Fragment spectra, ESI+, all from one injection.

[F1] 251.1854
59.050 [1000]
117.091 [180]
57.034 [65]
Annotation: [M+H]+ of C12H26O5; best candidate, uncertain: Tetrapropylene glycol, CC(O)COC(C)COC(C)COC(C)CO. Likely class: Organooxygen compounds. RT 2.3 min.
Peak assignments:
- m/z 117.091 C6H13O2+
- m/z 59.050 C3H7O+
- m/z 57.034 C3H5O+
Possible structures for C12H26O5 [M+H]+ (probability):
- Tetrapropylene glycol, CC(O)COC(C)COC(C)COC(C)CO 0.53
- CC(O)COCC(C)OC(C)COCC(C)O 0.07
- 1-[2-[2-(2-hydroxypropoxy)propoxy]propoxy]propan-2-ol, CC(O)COCC(C)OCC(C)OCC(C)O 0.06
- 3-[3-[3-(3-hydroxypropoxy)propoxy]propoxy]propan-1-ol, OCCCOCCCOCCCOCCCO 0.04
- none of these 0.30

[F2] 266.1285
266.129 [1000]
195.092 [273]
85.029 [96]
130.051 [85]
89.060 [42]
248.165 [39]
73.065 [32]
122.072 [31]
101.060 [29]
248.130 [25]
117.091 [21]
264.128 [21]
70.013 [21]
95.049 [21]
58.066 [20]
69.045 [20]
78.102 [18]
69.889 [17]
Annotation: Small ions: 130.051 C5H8NO3+, 122.072 C6H8N3+, 117.091 C6H13O2+, 101.060 C5H9O2+, 89.060 C4H9O2+, 85.029 C4H5O2+, 73.065 C4H9O+, 69.045 C3H5N2+, 58.066 C3H8N+. Often a marker: 89.060 (polyethylene glycol unit); isomers are possible. RT 2.0 min.

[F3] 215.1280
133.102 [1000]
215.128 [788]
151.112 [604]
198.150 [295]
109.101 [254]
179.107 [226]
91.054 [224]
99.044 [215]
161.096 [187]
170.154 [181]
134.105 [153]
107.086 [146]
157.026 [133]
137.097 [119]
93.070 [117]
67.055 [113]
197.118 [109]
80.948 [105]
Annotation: Tentatively the lipid FA 11:2;O2 (C11H18O4, [M+H]+). RT 2.4 min.
Peak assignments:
- m/z 215.128 C11H19O4+ (precursor)
- m/z 197.118 C11H17O3+ (H2O lost)
- m/z 179.107 C11H15O2+ (2 H2O lost)
- m/z 161.096 C11H13O+ (3 H2O lost)
- m/z 151.112 C10H15O+ (CH2O2 + H2O lost)
- m/z 137.097 C9H13O+ (C2H6O3 lost)
- m/z 133.102 C10H13+ (CH6O4 lost)
- m/z 109.101 C8H13+
- m/z 107.086 C8H11+
- m/z 99.044 C5H7O2+
- m/z 93.070 C7H9+
- m/z 91.054 C7H7+
- m/z 67.055 C5H7+

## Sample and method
Organism or sample type: Mus musculus
Instrument: Q Exactive
Material: blood plasma
Time: 10 weeks
Project: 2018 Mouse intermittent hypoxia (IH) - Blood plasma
